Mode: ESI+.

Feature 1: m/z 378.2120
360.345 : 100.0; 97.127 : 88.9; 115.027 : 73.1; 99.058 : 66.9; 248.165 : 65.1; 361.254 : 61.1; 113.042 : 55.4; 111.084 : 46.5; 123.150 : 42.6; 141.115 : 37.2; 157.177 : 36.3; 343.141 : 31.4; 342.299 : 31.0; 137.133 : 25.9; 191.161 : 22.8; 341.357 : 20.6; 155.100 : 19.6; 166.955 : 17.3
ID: Ion formula probably C17H32NO8+. This scan alone may not settle the call. Much of the strong signal is not assigned to this ion. RT = 403 s

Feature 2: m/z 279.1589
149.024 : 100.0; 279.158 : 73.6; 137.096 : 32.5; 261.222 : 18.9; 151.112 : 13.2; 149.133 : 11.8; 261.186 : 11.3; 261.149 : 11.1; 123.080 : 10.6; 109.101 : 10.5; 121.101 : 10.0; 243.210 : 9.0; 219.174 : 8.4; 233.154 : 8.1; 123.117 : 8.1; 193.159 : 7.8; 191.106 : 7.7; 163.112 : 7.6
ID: C16H23O4+; most likely C16H22O4 as [M+H]+. No structure assigned. Class: Benzene and substituted derivatives. RT = 327 s.
Ranked candidates for C16H22O4 [M+H]+: Dibutyl phthalate, CCCCOC(=O)c1ccccc1C(=O)OCCCC: 30%; Diisobutyl phthalate, CC(C)COC(=O)c1ccccc1C(=O)OCC(C)C: 6%; Octyl hydrogen phthalate, CCCCCCCCOC(=O)c1ccccc1C(=O)O: 5%; MEHP, CCCCC(CC)COC(=O)c1ccccc1C(=O)O: 4%; not listed: 55%
Assigned peaks: 109.101: C8H13+; 121.101: C9H13+; 123.080: C8H11O+; 123.117: C9H15+; 137.096: C9H13O+; 149.024: C8H5O3+; 149.133: C11H17+; 151.112: C10H15O+; 163.112: C11H15O+; 191.106: C12H15O2+ loss of C4H8O2; 193.159: C13H21O+ loss of C3H2O3; 233.154: C15H21O2+ loss of CH2O2; 261.149: C16H21O3+ loss of H2O; 279.158: precursor

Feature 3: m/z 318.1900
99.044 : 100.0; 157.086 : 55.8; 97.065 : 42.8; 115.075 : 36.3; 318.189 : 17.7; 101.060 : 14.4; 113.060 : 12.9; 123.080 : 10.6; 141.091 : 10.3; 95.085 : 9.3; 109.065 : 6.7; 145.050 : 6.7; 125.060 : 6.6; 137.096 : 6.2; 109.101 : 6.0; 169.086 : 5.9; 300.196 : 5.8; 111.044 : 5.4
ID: C15H28NO6+; most likely C15H24O6 as [M+NH4]+. No structure assigned. RT = 387 s.
Ranked candidates for C15H24O6 [M+NH4]+: CC=COC1C(C2COC(C)(C)O2)OC2OC(C)(C)OC21: 11%; not listed: 89%
Assigned peaks: 95.085: C7H11+; 97.065: C6H9O+; 99.044: C5H7O2+; 101.060: C5H9O2+; 109.065: C7H9O+; 109.101: C8H13+; 111.044: C6H7O2+; 113.060: C6H9O2+; 115.075: C6H11O2+; 123.080: C8H11O+; 125.060: C7H9O2+; 137.096: C9H13O+; 141.091: C8H13O2+; 145.050: C6H9O4+; 157.086: C8H13O3+; 169.086: C9H13O3+; 318.189: precursor

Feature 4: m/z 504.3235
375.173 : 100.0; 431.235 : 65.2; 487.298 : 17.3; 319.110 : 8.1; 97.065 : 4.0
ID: Ion formula probably C29H47NO4P+. RT = 379 s.
Ranked candidates for C29H43O4P [M+NH4]+: CC(C)(C)c1cc2c(c(C(C)(C)C)c1)OP(=O)(O)Oc1c(cc(C(C)(C)C)cc1C(C)(C)C)C2: 47%; not listed: 53%
Assigned peaks: 97.065: C6H9O+; 319.110: C17H20O4P+; 375.173: C21H28O4P+; 431.235: C25H36O4P+ loss of C4H11N; 487.298: C29H44O4P+ loss of NH3

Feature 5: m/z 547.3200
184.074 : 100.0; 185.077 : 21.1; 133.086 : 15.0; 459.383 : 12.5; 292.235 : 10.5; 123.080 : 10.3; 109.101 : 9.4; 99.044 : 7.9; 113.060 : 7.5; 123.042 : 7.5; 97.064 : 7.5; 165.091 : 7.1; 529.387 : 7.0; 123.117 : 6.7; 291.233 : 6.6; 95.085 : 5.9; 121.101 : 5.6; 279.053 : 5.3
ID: By mass alone: 133.086 C6H13O3+, 123.117 C9H15+, 123.080 C8H11O+, 121.101 C9H13+, 113.060 C6H9O2+, 109.101 C8H13+, 99.044 C5H7O2+, 97.064 C6H9O+. RT = 430 s

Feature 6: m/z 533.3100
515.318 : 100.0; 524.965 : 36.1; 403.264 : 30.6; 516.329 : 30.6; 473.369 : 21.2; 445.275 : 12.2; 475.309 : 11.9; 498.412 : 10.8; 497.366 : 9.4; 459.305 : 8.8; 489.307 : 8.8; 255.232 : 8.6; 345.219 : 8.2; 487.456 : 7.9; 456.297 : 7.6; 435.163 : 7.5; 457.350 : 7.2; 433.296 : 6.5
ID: Ion formula probably C30H45O8+. Much of the strong signal is not assigned to this ion. RT = 279 s

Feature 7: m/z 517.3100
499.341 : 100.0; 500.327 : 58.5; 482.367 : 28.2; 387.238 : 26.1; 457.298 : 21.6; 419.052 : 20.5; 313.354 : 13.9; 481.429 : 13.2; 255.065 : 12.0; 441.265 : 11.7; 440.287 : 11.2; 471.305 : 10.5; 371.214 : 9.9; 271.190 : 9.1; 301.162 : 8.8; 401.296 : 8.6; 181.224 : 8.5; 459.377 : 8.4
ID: Neutral losses: CH2O2 to 471.305. RT = 267 s

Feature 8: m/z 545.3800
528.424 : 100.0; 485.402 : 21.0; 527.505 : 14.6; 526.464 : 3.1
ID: Ion formula probably C28H53N2O8+. This scan alone may not settle the call. Much of the strong signal is not assigned to this ion. RT = 405 s

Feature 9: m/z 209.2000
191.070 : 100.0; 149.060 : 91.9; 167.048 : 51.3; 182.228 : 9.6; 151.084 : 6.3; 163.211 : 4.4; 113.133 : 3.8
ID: Likely siloxane background ion. This scan alone may not settle the call. RT = 426 s

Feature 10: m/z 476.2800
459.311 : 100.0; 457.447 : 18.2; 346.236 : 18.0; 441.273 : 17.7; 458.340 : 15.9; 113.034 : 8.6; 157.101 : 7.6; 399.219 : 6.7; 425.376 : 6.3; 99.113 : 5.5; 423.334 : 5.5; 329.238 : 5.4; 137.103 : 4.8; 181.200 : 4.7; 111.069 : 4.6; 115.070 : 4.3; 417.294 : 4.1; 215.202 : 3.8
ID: By mass alone: 157.101 C12H13+, 113.034 C4H5N2O2+. RT = 184 s

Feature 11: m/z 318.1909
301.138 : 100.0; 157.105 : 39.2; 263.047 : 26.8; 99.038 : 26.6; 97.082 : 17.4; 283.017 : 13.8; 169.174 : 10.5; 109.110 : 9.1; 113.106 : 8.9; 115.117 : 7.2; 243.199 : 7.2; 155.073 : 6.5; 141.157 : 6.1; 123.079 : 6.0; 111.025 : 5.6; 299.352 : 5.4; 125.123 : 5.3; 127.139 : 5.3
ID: Ion formula C15H28NO6+; adduct and structure open. This scan alone may not settle the call. Much of the strong signal is not assigned to this ion. RT = 322 s

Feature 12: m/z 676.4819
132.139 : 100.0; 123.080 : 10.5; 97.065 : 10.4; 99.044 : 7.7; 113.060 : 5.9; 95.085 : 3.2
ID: Ranked ion formulas (unconfirmed): C36H70NO8S+ (61% of fragment height). If right, neutral C36H69NO8S, [M+H]+. If C36H70NO8S+: assigned ions: 132.139 C7H18NO+, 123.080 C8H11O+, 113.060 C6H9O2+, 99.044 C5H7O2+, 97.065 C6H9O+. RT = 377 s

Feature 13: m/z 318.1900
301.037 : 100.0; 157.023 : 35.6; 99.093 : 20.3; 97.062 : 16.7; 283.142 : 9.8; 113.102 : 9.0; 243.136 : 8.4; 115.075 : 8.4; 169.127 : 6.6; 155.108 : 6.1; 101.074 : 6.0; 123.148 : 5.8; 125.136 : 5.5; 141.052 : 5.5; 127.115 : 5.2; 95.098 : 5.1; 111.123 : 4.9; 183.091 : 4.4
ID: Ion formula C15H28NO6+; adduct and structure open. This scan alone may not settle the call. Much of the strong signal is not assigned to this ion. RT = 422 s

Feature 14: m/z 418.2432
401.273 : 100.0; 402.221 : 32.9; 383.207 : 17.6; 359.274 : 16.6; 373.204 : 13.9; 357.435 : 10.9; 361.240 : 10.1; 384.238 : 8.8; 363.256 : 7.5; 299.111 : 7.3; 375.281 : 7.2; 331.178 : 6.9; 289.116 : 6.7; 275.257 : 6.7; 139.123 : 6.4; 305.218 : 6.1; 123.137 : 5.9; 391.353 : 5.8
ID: Ion formula probably C20H36NO8+. This scan alone may not settle the call. Much of the strong signal is not assigned to this ion. RT = 177 s

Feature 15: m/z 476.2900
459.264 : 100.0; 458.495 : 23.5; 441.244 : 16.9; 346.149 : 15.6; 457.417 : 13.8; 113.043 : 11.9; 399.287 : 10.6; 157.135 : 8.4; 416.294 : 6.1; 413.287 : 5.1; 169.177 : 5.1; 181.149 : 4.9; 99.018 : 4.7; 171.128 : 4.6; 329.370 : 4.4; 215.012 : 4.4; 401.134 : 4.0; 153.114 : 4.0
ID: Ion formula probably C29H38N3O3+. RT = 205 s.
Assigned peaks: 459.264: C29H35N2O3+ loss of NH3

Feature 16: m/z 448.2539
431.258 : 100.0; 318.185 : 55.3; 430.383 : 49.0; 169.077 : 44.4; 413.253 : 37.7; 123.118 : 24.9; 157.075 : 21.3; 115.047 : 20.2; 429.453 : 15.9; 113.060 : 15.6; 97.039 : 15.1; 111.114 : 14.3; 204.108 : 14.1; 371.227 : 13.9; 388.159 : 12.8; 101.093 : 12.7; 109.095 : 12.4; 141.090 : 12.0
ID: By mass alone: 113.060 C6H9O2+. RT = 316 s

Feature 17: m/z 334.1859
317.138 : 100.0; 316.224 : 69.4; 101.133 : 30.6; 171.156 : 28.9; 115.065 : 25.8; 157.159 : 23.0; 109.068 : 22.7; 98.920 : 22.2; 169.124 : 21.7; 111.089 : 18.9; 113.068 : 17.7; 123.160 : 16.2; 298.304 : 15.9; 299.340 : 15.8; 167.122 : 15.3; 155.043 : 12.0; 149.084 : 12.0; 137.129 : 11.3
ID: By mass alone: 157.159 C10H21O+, 101.133 C7H17+. RT = 309 s

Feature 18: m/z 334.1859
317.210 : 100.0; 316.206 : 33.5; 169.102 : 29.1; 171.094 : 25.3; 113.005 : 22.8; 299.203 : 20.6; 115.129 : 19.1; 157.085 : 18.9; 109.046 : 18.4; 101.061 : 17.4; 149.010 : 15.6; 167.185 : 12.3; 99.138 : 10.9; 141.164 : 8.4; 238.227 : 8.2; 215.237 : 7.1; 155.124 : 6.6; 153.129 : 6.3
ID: By mass alone: 141.164 C10H21+. RT = 202 s

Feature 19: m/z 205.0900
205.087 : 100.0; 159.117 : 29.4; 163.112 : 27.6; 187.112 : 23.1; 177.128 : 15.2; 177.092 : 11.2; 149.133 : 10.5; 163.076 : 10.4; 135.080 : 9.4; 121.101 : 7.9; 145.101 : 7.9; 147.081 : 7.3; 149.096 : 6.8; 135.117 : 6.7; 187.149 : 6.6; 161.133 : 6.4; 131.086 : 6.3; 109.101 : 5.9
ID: By mass alone: 109.101 C8H13+. RT = 271 s

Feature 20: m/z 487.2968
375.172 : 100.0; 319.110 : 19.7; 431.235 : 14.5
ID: Tentatively CC(C)(C)c1cc2c(c(C(C)(C)C)c1)OP(=O)(O)Oc1c(cc(C(C)(C)C)cc1C(C)(C)C)C2 (C29H43O4P, [M+H]+). Class: Organic phosphoric acids and derivatives. RT = 365 s.
Ranked candidates for C29H43O4P [M+H]+: CC(C)(C)c1cc2c(c(C(C)(C)C)c1)OP(=O)(O)Oc1c(cc(C(C)(C)C)cc1C(C)(C)C)C2: 54%; CC(C)(C)c1ccc2c(C(C)(C)C)c1Cc1c(C(C)(C)C)ccc(c1C(C)(C)C)OP(=O)(O)O2: 4%; COP1(=O)Oc2c(cc(C(C)(C)C)cc2C(C)(C)C)-c2cc(C(C)(C)C)cc(C(C)(C)C)c2O1: 4%; CC(C)(C)c1cc2c(c(C(C)(C)C)c1)Cc1c(cc(C(C)(C)C)cc1C(C)(C)C)OP(=O)(O)O2: 4%; not listed: 34%
Assigned peaks: 319.110: C17H20O4P+; 375.172: C21H28O4P+; 431.235: C25H36O4P+ loss of C4H8

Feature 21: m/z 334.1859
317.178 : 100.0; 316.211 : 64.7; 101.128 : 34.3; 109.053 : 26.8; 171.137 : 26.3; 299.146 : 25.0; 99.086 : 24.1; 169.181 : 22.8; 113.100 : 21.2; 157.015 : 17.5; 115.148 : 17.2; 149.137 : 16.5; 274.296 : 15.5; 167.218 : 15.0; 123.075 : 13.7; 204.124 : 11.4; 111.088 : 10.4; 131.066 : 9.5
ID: Ion formula probably C15H28NO7+. This scan alone may not settle the call. Much of the strong signal is not assigned to this ion. RT = 177 s

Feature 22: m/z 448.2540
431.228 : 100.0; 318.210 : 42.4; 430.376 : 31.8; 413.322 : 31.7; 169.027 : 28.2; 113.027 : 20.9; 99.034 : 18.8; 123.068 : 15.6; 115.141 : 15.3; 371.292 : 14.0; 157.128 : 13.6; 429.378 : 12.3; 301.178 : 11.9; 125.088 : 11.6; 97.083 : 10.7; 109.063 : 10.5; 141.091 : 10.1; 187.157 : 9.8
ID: Neutral losses: NH3 to 431.228. By mass alone: 141.091 C8H13O2+. RT = 235 s

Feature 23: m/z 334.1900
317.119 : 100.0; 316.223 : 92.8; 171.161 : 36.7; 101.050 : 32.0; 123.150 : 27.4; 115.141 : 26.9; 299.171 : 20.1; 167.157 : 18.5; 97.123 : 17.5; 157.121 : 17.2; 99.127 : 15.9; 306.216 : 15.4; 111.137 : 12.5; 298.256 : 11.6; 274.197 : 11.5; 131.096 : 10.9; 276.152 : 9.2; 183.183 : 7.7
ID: By mass alone: 171.161 C8H19N4+. RT = 378 s

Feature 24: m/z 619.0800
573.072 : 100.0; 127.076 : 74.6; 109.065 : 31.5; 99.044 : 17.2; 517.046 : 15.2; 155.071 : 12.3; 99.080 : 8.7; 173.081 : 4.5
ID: By mass alone: 155.071 C8H11O3+, 127.076 C7H11O2+, 109.065 C7H9O+, 99.080 C6H11O+, 99.044 C5H7O2+. RT = 417 s

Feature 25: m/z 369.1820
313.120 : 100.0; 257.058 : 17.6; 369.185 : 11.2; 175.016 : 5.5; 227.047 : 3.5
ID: Ion formula probably C21H25N2O4+. This scan alone may not settle the call. RT = 298 s

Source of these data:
Source: Homo sapiens
Instrument: LTQ Orbitrap Velos
Study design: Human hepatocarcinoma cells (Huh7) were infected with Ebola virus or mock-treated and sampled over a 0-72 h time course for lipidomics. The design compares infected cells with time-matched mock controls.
Time: 0 h
Method: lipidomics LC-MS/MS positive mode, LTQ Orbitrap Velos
Material: hepatocarcinoma cell line cells
Extract: chloroform/methanol lipid phase (MPLEx)
Treatment: mock infection (no virus)
Title: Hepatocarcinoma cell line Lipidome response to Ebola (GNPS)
Keywords: omics, lipidomics, Ebola
